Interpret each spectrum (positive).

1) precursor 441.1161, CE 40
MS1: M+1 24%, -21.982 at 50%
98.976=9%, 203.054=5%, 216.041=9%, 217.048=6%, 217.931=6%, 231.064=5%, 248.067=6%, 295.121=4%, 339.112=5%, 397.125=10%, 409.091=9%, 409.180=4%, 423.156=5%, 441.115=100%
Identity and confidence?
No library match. No confident formula. Precursor loses CH4O to 409.091. RT = 333 s

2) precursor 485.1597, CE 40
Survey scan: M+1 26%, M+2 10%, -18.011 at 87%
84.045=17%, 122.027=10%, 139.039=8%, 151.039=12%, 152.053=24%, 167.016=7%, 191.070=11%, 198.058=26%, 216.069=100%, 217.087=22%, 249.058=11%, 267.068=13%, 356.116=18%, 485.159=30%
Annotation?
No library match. Candidate ion formulas, none certain: C21H29N2O9S+, score 0.20. Small ions: 84.045 C4H6NO+. Often a marker: 84.045 (glutamate or glutamine fragment); isomers are possible. RT = 333 s

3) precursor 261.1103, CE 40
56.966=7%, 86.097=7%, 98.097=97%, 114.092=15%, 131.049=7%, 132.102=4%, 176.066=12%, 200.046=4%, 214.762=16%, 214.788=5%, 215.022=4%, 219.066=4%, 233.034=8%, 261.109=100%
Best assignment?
Ion formula probably C13H18NaO4+. The call may need more than this one scan. The spectrum may be mixed. RT = 333 s

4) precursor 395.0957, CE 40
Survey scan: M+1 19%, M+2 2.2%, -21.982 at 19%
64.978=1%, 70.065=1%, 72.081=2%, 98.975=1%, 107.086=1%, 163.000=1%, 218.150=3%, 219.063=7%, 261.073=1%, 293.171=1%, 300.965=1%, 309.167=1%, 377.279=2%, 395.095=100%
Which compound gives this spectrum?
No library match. No confident formula. Small ions: 107.086 C8H11+, 72.081 C4H10N+, 70.065 C4H8N+. RT = 334 s

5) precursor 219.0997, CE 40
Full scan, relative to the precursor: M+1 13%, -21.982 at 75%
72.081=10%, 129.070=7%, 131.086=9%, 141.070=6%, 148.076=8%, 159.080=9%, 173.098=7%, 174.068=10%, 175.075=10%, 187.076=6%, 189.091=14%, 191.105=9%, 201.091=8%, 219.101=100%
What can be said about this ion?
Composition C11H16NaO3+; not identified further. This ion alone may not settle the call. RT = 334 s

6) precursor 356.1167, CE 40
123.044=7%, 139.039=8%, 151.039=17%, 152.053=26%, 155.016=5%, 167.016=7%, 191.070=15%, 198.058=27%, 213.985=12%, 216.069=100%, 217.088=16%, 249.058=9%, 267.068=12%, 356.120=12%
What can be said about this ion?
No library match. No confident formula. Small ions: 123.044 C7H7O2+. RT = 334 s

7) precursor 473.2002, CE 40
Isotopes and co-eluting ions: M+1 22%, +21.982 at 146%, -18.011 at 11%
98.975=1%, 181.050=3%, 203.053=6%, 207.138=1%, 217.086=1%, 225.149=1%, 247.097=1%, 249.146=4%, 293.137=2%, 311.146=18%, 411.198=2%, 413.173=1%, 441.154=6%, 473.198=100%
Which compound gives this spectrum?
Likely formula C20H34O11 ([M+Na]+, ion C20H34NaO11+). Estimated probability 0.80. RT = 334 s.
Annotated peaks: 181.050 = C9H9O4+; 203.053 = C6H12NaO6+; 207.138 = C13H19O2+; 217.086 = C13H13O3+; 225.149 = C13H21O3+; 247.097 = C14H15O4+; 249.146 = C13H22NaO3+; 293.137 = C14H22NaO5+; 311.146 = C14H24NaO6+; 473.198 = C20H34NaO11+ (precursor)

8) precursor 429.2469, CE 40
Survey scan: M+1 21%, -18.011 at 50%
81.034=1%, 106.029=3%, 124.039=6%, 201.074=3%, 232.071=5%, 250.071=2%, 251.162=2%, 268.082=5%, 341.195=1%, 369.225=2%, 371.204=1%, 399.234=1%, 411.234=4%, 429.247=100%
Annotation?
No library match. No confident formula. Small ions: 124.039 C6H6NO2+, 81.034 C5H5O+. RT = 334 s

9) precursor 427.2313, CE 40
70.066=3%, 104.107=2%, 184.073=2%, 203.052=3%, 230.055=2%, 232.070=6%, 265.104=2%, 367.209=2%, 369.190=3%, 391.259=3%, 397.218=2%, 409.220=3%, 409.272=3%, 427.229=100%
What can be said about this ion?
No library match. No confident formula. Small ions: 104.107 C5H14NO+, 70.066 C4H8N+. Often a marker: 104.107 (choline), 70.066 (proline immonium); isomers are possible. The spectrum may be mixed. RT = 334 s

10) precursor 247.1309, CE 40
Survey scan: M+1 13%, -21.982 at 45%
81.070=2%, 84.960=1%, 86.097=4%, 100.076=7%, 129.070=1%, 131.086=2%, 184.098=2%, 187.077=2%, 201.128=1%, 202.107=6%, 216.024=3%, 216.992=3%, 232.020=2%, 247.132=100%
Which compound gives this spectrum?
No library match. No confident formula. Small ions: 100.076 C5H10NO+, 86.097 C5H12N+, 81.070 C6H9+. Often a marker: 86.097 (leucine or isoleucine immonium); isomers are possible. RT = 334 s

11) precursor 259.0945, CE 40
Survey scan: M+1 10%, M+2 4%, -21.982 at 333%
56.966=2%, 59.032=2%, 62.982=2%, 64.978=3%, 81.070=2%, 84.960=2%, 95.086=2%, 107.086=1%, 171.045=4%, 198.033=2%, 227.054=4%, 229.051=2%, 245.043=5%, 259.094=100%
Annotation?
Ion formula probably C13H16NaO4+. This ion alone may not settle the call. RT = 334 s

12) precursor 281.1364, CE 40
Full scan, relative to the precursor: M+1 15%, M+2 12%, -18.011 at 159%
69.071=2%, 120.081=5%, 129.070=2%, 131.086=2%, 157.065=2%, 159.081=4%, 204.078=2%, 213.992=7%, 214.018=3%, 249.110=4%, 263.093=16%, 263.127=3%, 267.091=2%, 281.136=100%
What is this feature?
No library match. No confident formula. Precursor loses H2O to 263.127, CH4O to 249.110. Small ions: 131.086 C10H11+, 129.070 C10H9+, 120.081 C8H10N+, 69.071 C5H9+. Often a marker: 120.081 (phenylalanine immonium); isomers are possible. RT = 334 s

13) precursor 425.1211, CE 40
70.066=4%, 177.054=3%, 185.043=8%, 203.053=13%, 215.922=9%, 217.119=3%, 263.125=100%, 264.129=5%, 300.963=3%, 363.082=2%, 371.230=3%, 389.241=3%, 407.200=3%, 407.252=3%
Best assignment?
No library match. Candidate ion formulas, none certain: C13H28N2NaO8P2+, score 0.15. The spectrum may be mixed. RT = 334 s

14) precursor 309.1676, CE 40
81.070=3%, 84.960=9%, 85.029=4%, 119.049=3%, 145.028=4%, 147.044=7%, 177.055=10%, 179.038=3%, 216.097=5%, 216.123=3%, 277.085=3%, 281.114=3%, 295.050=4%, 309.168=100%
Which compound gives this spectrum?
Composition C15H26NaO5+; not identified further. This scan alone may not settle the call. The spectrum may be mixed. RT = 335 s

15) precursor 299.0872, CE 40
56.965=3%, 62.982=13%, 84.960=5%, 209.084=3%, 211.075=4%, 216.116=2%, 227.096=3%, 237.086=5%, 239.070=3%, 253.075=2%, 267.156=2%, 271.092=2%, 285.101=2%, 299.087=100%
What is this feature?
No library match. No confident formula. The spectrum may be mixed. RT = 335 s

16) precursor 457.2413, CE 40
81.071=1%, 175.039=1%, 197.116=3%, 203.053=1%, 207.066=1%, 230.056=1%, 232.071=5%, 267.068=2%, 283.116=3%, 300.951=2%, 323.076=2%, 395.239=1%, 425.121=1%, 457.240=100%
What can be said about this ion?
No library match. No confident formula. Small ions: 81.071 C6H9+. The spectrum may be mixed. RT = 335 s

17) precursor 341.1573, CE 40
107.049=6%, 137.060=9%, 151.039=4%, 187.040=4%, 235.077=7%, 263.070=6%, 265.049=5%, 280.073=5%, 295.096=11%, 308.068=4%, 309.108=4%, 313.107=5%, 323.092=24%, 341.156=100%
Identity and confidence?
Likely calcium adduct ion: CaC15H29N2O2S+. Estimated probability 0.52. The spectrum may be mixed. RT = 335 s

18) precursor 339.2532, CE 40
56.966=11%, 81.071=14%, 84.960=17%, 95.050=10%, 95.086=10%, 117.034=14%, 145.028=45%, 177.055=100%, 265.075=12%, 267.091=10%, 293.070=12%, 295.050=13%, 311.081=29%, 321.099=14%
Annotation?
Composition C20H35O4+; not identified further. This ion alone may not settle the call. The spectrum may be mixed. RT = 335 s

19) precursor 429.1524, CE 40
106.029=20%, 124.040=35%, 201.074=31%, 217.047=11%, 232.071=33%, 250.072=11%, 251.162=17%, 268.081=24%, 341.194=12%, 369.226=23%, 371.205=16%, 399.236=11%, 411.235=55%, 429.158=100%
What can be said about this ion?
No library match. No confident formula. Small ions: 124.040 C6H6NO2+. The spectrum may be mixed. RT = 335 s

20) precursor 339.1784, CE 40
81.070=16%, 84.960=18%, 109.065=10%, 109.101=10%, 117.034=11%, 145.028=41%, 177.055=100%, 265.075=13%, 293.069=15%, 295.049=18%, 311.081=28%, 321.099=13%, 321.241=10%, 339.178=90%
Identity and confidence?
Ion formula probably C16H28NaO6+. This ion alone may not settle the call. Estimated probability 0.58. The spectrum may be mixed. RT = 335 s.
Annotated peaks: 81.070 = C6H9+; 109.065 = C7H9O+; 109.101 = C8H13+; 117.034 = C8H5O+; 145.028 = C9H5O2+; 177.055 = C10H9O3+; 339.178 = C16H28NaO6+ (precursor)

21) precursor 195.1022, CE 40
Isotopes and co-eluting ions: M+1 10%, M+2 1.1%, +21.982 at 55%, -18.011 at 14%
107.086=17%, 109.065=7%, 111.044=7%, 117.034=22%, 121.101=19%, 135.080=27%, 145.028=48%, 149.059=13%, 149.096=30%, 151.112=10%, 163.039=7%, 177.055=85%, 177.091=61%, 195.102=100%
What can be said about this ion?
Likely formula C11H14O3 ([M+H]+, ion C11H15O3+). Estimated probability 0.72. RT = 335 s.
Annotated peaks: 107.086 = C8H11+ (loss of C3H4O3); 109.065 = C7H9O+ (loss of C4H6O2); 111.044 = C6H7O2+ (loss of C5H8O); 117.034 = C8H5O+ (loss of C3H10O2); 121.101 = C9H13+ (loss of C2H2O3); 135.080 = C9H11O+ (loss of C2H4O2); 149.059 = C9H9O2+ (loss of C2H6O); 149.096 = C10H13O+ (loss of CH2O2); 151.112 = C10H15O+ (loss of CO2); 177.091 = C11H13O2+ (loss of H2O); 195.102 = C11H15O3+ (precursor)

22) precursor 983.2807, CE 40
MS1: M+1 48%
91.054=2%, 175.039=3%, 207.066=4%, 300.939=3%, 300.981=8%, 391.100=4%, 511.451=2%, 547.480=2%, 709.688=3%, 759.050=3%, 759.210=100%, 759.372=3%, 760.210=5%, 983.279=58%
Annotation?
Likely formula C45H52O23 ([M+Na]+, ion C45H52NaO23+). Class: Cinnamic acids and derivatives. Estimated probability 0.88. RT = 336 s.
Annotated peaks: 207.066 = C11H11O4+; 300.981 = C8H6NaO11+; 391.100 = C17H20NaO9+; 759.210 = C34H40NaO18+; 983.279 = C45H52NaO23+ (precursor)
Structure candidates for C45H52O23 [M+Na]+, most likely first: COc1cc(C=CC(=O)OC2OC(COC3OC(CO)C(O)C(O)C3OC(=O)C=Cc3cc(OC)c(O)c(OC)c3)C(O)C(O)C2OC(=O)C=Cc2cc(OC)c(O)c(OC)c2)cc(OC)c1O, p=29%; COc1cc(C=CC(=O)OCC2OC(OC3(CO)OC(CO)C(OC(=O)C=Cc4cc(OC)c(O)c(OC)c4)C3OC(=O)C=Cc3cc(OC)c(O)c(OC)c3)C(O)C(O)C2O)cc(OC)c1O, p=5%; COc1cc(C=CC(=O)OCC2OC(OCC3OC(OC(=O)C=Cc4cc(OC)c(O)c(OC)c4)C(OC(=O)C=Cc4cc(OC)c(O)c(OC)c4)C(O)C3O)C(O)C(O)C2O)cc(OC)c1O, p=4%; COc1cc(C=CC(=O)OCC2OC(OC3(CO)OC(COC(=O)C=Cc4cc(OC)c(O)c(OC)c4)C(O)C3OC(=O)C=Cc3cc(OC)c(O)c(OC)c3)C(O)C(O)C2O)cc(OC)c1O, p=3%; other, p=59%

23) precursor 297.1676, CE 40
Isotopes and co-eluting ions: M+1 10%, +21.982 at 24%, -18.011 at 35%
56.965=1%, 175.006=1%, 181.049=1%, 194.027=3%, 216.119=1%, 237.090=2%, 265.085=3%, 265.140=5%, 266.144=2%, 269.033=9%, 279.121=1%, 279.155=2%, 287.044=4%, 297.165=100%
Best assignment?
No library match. No confident formula. RT = 336 s

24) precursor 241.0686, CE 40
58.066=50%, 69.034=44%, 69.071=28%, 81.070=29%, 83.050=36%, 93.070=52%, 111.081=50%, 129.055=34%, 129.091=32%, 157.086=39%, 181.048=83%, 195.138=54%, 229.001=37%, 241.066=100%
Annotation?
Likely formula C9H14O6 ([M+Na]+, ion C9H14NaO6+). This scan alone may not settle the call. Estimated probability 0.77. The spectrum may be mixed. RT = 336 s.
Annotated peaks: 69.034 = C4H5O+; 69.071 = C5H9+; 81.070 = C6H9+; 83.050 = C5H7O+; 93.070 = C7H9+; 111.081 = C7H11O+; 129.055 = C6H9O3+; 129.091 = C7H13O2+; 157.086 = C8H13O3+ (loss of CHNaO3); 181.048 = C7H10NaO4+ (loss of C2H4O2); 241.066 = C9H14NaO6+ (precursor)

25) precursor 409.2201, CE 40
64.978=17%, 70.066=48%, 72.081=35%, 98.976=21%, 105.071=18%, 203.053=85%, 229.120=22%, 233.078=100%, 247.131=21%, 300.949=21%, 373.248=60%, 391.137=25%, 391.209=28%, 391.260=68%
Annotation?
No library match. No confident formula. Small ions: 105.071 C8H9+, 72.081 C4H10N+, 70.066 C4H8N+. Often a marker: 70.066 (proline immonium); isomers are possible. The spectrum may be mixed. RT = 336 s

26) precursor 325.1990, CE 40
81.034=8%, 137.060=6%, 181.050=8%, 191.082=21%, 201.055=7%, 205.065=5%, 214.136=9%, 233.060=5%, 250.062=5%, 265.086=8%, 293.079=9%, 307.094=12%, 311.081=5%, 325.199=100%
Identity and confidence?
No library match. No confident formula. Small ions: 81.034 C5H5O+. The spectrum may be mixed. RT = 336 s

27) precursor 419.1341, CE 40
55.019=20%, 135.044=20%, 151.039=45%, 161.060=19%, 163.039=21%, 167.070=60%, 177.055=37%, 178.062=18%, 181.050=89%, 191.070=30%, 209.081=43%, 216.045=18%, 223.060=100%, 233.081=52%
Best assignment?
Likely formula C21H22O9 ([M+H]+, ion C21H23O9+). Estimated probability 0.76. The spectrum may be mixed. RT = 336 s.
Annotated peaks: 55.019 = C3H3O+; 135.044 = C8H7O2+; 151.039 = C8H7O3+; 161.060 = C10H9O2+; 163.039 = C9H7O3+; 167.070 = C9H11O3+; 177.055 = C10H9O3+; 178.062 = C10H10O3+•; 181.050 = C9H9O4+; 191.070 = C11H11O3+; 209.081 = C11H13O4+; 223.060 = C11H11O5+; 233.081 = C13H13O4+

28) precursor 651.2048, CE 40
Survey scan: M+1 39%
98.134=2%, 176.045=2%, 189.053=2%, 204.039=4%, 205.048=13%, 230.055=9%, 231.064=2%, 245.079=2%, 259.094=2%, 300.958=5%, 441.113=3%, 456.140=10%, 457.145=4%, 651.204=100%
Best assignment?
Likely formula C32H36O13 ([M+Na]+, ion C32H36NaO13+). This scan alone may not settle the call. Estimated probability 0.72. RT = 337 s.
Annotated peaks: 176.045 = C8H9NaO3+•; 189.053 = C9H10NaO3+; 204.039 = C9H9NaO4+•; 205.048 = C9H10NaO4+; 230.055 = C11H11NaO4+•; 231.064 = C11H12NaO4+; 245.079 = C12H14NaO4+; 259.094 = C13H16NaO4+; 456.140 = C22H25NaO9+•; 651.204 = C32H36NaO13+ (precursor)

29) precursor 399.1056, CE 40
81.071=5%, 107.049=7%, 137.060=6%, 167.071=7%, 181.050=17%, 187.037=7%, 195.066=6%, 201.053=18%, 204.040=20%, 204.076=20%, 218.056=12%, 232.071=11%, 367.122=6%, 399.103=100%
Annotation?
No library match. No confident formula. Small ions: 107.049 C7H7O+, 81.071 C6H9+. The spectrum may be mixed. RT = 337 s

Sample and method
Organism or sample type: Triticum aestivum
Acquired on: Thermo Q Exactive HF-X Orbitrap
Run details: material: grain; strain: Zhengmai 7698; extract: 80% methanol; method: positive polarity, C18; chromatography: Reversed phase; Thermo Hypersil GOLD C18 (100 x 2.1mm, 1.9um); sample source: wheat grains
Dataset: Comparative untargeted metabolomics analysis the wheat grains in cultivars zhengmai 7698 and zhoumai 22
